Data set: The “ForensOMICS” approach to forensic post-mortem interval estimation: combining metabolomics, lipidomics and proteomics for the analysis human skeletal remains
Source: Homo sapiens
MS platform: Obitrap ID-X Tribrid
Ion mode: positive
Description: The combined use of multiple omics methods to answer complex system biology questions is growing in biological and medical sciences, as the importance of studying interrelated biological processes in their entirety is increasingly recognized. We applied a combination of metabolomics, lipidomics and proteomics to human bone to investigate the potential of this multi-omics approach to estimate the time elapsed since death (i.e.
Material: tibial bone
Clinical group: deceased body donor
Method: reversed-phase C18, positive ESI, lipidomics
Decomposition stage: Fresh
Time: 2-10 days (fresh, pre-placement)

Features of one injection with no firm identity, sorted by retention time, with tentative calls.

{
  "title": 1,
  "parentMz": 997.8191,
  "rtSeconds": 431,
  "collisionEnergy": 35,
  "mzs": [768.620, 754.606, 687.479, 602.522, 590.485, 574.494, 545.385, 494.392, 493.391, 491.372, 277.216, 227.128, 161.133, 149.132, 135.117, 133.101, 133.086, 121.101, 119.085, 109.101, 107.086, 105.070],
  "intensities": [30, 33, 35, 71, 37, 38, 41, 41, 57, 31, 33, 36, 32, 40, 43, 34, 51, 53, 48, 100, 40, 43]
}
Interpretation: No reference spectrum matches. No confident formula. Low-mass fragments fit 161.133 C12H17+, 149.132 C11H17+, 135.117 C10H15+, 119.085 C9H11+, 109.101 C8H13+, 107.086 C8H11+, 105.070 C8H9+.

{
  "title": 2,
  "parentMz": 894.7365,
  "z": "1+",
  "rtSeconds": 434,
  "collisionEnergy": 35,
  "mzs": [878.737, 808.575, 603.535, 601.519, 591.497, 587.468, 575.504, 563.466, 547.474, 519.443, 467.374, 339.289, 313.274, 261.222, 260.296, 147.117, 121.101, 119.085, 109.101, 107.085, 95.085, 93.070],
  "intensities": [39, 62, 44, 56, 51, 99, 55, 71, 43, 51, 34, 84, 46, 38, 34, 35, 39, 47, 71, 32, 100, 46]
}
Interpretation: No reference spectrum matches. No confident formula. Low-mass fragments fit 147.117 C11H15+, 119.085 C9H11+, 109.101 C8H13+, 107.085 C8H11+, 95.085 C7H11+, 93.070 C7H9+.

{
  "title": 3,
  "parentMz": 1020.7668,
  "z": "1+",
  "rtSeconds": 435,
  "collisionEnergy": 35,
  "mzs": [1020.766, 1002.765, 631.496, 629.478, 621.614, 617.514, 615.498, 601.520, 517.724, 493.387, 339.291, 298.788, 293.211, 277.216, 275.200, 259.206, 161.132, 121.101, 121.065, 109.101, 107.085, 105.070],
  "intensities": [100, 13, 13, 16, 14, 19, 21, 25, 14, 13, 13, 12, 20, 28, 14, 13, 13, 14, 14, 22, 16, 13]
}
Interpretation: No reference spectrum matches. No confident formula. Low-mass fragments fit 161.132 C12H17+, 121.065 C8H9O+, 109.101 C8H13+, 107.085 C8H11+, 105.070 C8H9+.

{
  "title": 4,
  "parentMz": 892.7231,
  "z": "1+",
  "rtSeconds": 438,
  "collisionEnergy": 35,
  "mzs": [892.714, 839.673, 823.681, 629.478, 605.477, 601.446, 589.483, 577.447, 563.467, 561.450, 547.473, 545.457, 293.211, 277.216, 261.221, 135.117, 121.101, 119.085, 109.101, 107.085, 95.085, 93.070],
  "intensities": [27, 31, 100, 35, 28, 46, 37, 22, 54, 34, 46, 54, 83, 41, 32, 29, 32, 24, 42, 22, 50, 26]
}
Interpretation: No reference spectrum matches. No confident formula. Low-mass fragments fit 135.117 C10H15+, 119.085 C9H11+, 109.101 C8H13+, 107.085 C8H11+, 95.085 C7H11+, 93.070 C7H9+.

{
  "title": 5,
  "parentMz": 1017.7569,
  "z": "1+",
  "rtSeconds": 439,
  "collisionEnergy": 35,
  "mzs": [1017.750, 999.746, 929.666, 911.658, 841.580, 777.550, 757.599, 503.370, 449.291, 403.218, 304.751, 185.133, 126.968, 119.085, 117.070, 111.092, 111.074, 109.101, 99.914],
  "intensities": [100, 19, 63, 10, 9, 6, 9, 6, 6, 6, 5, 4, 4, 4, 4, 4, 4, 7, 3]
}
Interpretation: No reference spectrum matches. No confident formula. Mass differences fit H2O to 999.746. Low-mass fragments fit 119.085 C9H11+, 117.070 C9H9+, 111.092 C6H11N2+, 109.101 C8H13+.

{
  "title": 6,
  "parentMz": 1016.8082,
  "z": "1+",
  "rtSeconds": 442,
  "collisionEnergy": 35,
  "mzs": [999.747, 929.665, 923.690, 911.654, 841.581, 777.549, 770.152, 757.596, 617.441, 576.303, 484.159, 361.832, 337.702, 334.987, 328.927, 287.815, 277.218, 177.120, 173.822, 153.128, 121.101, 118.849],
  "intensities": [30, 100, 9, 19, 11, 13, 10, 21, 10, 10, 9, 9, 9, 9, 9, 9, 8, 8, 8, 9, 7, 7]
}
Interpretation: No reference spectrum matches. No confident formula. Low-mass fragments fit 153.128 C10H17O+.

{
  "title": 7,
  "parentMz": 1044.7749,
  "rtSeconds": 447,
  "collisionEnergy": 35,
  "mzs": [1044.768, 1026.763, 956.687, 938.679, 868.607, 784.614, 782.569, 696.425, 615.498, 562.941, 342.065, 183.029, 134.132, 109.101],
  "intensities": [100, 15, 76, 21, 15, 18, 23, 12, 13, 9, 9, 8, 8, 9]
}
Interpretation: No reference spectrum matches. No confident formula. Mass differences fit H2O to 1026.763. Low-mass fragments fit 109.101 C8H13+.

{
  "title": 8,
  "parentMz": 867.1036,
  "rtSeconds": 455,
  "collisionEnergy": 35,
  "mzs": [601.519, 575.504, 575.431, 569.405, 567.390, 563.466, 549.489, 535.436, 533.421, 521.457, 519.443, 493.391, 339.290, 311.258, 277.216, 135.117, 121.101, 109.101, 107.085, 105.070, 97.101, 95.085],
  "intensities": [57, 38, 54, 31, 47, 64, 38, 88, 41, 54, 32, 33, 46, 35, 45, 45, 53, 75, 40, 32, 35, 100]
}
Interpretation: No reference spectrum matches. No confident formula. Low-mass fragments fit 135.117 C10H15+, 109.101 C8H13+, 107.085 C8H11+, 105.070 C8H9+, 97.101 C7H13+, 95.085 C7H11+.

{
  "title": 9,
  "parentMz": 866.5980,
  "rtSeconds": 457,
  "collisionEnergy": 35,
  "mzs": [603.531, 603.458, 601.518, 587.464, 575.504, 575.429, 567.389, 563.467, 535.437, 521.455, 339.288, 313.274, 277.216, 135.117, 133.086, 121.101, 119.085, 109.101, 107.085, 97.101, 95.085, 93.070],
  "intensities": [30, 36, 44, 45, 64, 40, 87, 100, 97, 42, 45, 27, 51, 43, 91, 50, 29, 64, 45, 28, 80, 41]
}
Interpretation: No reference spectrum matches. No confident formula. Low-mass fragments fit 135.117 C10H15+, 119.085 C9H11+, 109.101 C8H13+, 107.085 C8H11+, 97.101 C7H13+, 95.085 C7H11+, 93.070 C7H9+.

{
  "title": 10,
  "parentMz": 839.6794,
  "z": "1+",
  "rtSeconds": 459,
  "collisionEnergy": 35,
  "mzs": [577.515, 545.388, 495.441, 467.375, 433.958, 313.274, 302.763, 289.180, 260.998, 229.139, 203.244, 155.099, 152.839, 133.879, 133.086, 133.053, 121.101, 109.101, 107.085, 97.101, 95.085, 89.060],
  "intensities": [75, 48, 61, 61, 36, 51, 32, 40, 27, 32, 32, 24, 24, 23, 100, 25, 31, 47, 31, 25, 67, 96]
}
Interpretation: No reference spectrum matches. No confident formula. Low-mass fragments fit 109.101 C8H13+, 107.085 C8H11+, 97.101 C7H13+, 95.085 C7H11+, 89.060 C4H9O2+.

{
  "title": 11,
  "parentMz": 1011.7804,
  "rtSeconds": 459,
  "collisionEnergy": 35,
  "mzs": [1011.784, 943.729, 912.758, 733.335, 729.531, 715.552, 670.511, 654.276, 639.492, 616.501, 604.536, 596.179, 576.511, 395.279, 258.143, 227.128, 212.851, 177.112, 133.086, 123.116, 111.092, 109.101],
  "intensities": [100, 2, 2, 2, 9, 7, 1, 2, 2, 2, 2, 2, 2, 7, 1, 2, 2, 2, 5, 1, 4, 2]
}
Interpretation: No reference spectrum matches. No confident formula. Low-mass fragments fit 123.116 C9H15+, 111.092 C6H11N2+, 109.101 C8H13+.

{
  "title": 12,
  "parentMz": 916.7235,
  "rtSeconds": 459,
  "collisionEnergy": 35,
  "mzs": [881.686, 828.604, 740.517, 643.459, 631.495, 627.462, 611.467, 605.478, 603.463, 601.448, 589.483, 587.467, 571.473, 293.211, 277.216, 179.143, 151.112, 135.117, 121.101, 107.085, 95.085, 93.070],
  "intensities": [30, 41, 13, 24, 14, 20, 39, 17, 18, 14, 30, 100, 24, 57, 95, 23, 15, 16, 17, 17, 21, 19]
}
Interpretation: Best ion formula, uncertain: C55H98NO9+.
Annotated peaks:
  881.686: C55H93O8+ (H2O + NH3 lost)
  643.459: C39H63O7+
  631.495: C39H67O6+
  627.462: C39H63O6+
  611.467: C39H63O5+
  605.478: C37H65O6+
  603.463: C37H63O6+
  601.448: C37H61O6+
  589.483: C37H65O5+
  587.467: C37H63O5+
  571.473: C37H63O4+
  293.211: C18H29O3+
  277.216: C18H29O2+
  179.143: C12H19O+
  151.112: C10H15O+
  135.117: C10H15+
  107.085: C8H11+
  95.085: C7H11+
  93.070: C7H9+

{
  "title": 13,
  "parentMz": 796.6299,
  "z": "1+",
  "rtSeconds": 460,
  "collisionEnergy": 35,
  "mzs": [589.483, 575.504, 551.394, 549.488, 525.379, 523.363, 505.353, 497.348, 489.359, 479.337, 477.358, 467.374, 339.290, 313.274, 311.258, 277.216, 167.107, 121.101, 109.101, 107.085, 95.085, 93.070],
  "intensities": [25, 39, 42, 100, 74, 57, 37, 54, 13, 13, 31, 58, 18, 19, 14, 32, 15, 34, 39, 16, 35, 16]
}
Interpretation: Best ion formula, uncertain: C46H86NO9+.
Annotated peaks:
  589.483: C37H65O5+
  575.504: C37H67O4+
  551.394: C32H55O7+
  549.488: C35H65O4+
  525.379: C30H53O7+
  523.363: C30H51O7+
  497.348: C28H49O7+
  479.337: C28H47O6+
  477.358: C29H49O5+
  467.374: C28H51O5+
  339.290: C21H39O3+
  313.274: C19H37O3+
  311.258: C19H35O3+
  277.216: C18H29O2+
  167.107: C10H15O2+
  109.101: C8H13+
  107.085: C8H11+
  95.085: C7H11+
  93.070: C7H9+

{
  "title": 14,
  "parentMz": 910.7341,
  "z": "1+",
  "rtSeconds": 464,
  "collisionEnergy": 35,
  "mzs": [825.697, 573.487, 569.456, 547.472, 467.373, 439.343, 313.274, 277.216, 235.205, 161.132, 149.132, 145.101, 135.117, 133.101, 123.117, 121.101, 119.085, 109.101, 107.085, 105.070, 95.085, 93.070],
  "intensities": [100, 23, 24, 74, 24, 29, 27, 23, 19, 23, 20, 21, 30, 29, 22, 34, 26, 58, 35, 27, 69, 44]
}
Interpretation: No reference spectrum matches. No confident formula. Low-mass fragments fit 161.132 C12H17+, 149.132 C11H17+, 145.101 C11H13+, 135.117 C10H15+, 123.117 C9H15+, 119.085 C9H11+, 109.101 C8H13+, 107.085 C8H11+, 105.070 C8H9+, 95.085 C7H11+, 93.070 C7H9+.

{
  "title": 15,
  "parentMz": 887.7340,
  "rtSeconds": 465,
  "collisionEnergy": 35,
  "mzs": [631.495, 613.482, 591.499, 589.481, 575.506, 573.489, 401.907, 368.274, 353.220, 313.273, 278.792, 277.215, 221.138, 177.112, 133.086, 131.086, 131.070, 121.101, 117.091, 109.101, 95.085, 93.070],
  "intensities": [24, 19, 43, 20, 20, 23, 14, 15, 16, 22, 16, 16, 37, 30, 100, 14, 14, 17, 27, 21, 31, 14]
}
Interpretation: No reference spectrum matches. No confident formula. Low-mass fragments fit 131.086 C10H11+, 131.070 C6H11O3+, 109.101 C8H13+, 95.085 C7H11+, 93.070 C7H9+. The spectrum may be mixed.

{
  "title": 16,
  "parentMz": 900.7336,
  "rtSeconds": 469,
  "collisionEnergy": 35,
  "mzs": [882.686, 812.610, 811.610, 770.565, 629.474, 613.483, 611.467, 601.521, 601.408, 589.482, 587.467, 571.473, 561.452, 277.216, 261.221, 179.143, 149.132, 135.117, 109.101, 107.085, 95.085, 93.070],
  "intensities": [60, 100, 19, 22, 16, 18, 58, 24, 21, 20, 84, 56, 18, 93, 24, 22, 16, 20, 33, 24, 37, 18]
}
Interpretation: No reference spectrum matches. No confident formula. Low-mass fragments fit 149.132 C11H17+, 135.117 C10H15+, 109.101 C8H13+, 107.085 C8H11+, 95.085 C7H11+, 93.070 C7H9+.

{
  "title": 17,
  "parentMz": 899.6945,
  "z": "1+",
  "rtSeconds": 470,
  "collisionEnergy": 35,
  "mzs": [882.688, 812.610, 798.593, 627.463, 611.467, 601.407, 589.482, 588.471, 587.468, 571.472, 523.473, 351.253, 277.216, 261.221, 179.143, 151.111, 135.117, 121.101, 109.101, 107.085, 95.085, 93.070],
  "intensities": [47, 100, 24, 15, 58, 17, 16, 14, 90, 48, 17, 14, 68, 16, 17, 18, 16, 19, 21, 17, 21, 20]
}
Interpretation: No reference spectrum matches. No confident formula. Low-mass fragments fit 135.117 C10H15+, 109.101 C8H13+, 107.085 C8H11+, 95.085 C7H11+, 93.070 C7H9+.

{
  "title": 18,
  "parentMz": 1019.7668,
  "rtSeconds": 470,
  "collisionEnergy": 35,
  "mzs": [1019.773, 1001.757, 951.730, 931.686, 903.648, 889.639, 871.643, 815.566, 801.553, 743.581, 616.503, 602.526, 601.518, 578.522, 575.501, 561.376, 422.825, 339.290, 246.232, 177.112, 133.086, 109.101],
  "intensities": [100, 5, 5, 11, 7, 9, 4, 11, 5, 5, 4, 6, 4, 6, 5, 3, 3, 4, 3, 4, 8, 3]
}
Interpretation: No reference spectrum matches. No confident formula. Mass differences fit H2O to 1001.757. Low-mass fragments fit 109.101 C8H13+.

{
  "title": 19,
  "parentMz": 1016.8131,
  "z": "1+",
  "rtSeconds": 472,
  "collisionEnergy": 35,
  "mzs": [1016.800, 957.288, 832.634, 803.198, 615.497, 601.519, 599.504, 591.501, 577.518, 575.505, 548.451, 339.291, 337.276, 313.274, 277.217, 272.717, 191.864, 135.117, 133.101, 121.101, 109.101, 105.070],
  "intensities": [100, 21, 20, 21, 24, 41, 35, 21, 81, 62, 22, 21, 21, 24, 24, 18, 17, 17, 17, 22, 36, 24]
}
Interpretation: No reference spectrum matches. No confident formula. Low-mass fragments fit 135.117 C10H15+, 109.101 C8H13+, 105.070 C8H9+.

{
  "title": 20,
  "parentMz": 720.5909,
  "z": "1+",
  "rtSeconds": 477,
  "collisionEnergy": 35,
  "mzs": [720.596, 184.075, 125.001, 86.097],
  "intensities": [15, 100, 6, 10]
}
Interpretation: Likely formula C40H82NO7P ([M+H]+, ion C40H83NO7P+). Class: Glycerophospholipids.
Annotated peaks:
  720.596: C40H83NO7P+ (precursor)
  184.075: C12H10NO+
  125.001: C2H6O4P+
  86.097: C5H12N+

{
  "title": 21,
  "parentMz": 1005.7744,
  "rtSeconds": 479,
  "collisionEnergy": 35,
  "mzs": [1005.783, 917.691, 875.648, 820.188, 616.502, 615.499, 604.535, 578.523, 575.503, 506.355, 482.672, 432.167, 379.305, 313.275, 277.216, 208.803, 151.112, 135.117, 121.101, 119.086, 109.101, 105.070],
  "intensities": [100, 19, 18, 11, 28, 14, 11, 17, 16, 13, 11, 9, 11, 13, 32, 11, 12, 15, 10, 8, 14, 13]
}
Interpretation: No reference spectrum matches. No confident formula. Low-mass fragments fit 151.112 C10H15O+, 135.117 C10H15+, 119.086 C9H11+, 109.101 C8H13+, 105.070 C8H9+.

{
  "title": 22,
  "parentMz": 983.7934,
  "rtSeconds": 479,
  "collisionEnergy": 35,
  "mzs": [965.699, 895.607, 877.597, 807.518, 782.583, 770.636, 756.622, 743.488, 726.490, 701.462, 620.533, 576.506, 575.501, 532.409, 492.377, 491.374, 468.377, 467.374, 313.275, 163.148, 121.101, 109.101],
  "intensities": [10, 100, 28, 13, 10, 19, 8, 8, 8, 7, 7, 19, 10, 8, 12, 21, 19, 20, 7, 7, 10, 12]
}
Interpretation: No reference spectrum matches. No confident formula. Low-mass fragments fit 163.148 C12H19+, 109.101 C8H13+. The spectrum may be mixed.
